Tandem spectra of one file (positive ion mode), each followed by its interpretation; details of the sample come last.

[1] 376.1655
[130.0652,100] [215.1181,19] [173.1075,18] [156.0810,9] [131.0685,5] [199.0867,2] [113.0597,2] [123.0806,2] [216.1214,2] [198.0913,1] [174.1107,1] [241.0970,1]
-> C22H22N3O3+; most likely C22H21N3O3 as [M+H]+. No structure assigned. RT 4.9 min.
Chance of each structure for C22H21N3O3 [M+H]+: O=C(Cc1c[nH]c2ccccc12)NC(CCc1c[nH]c2ccccc12)C(=O)O (25%); something else (75%)
Peak assignments: 130.0652: C9H8N+; 156.0810: C11H10N+; 173.1075: C11H13N2+; 215.1181: C13H15N2O+

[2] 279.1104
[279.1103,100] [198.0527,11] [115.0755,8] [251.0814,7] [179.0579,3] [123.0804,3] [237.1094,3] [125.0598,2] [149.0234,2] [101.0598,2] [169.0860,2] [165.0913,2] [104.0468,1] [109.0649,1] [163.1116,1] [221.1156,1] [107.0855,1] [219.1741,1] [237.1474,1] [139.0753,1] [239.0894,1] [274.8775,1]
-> C15H16N2NaO2+; most likely C15H16N2O2 as [M+Na]+. No structure assigned. Class: Indoles and derivatives. Another ion of the same compound would help confirm this. RT 4.9 min.
Peak assignments: 101.0598: C5H9O2+; 104.0468: C5H7NNa+; 107.0855: C8H11+; 109.0649: C7H9O+; 115.0755: C6H11O2+; 123.0804: C8H11O+; 125.0598: C7H9O2+; 139.0753: C8H11O2+; 163.1116: C11H15O+; 165.0913: C10H13O2+; 169.0860: C10H12NNa+•; 179.0579: C10H8N2Na+; 198.0527: C10H9NNaO2+; 279.1103: C15H16N2NaO2+ (precursor)

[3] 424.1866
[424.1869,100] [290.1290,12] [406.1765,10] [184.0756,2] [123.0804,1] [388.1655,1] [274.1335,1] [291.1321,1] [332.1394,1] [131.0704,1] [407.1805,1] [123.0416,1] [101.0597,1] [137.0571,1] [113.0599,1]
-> Best ion formula, uncertain: C23H26N3O5+. RT 5.5 min.
Peak assignments: 101.0597: C5H9O2+; 113.0599: C6H9O2+; 123.0804: C8H11O+; 131.0704: C6H11O3+; 184.0756: C12H10NO+; 274.1335: C18H16N3+; 290.1290: C18H16N3O+; 332.1394: C20H18N3O2+; 388.1655: C23H22N3O3+; 406.1765: C23H24N3O4+; 424.1869: C23H26N3O5+ (precursor)

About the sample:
Species: Streptomyces sp.
Instrument: Q Exactive
This injection: method: C18 reversed phase, positive mode DDA, Q Exactive; material: culture extract; time: 14 days; medium: ISP-2 agar; extract: methanol
Study: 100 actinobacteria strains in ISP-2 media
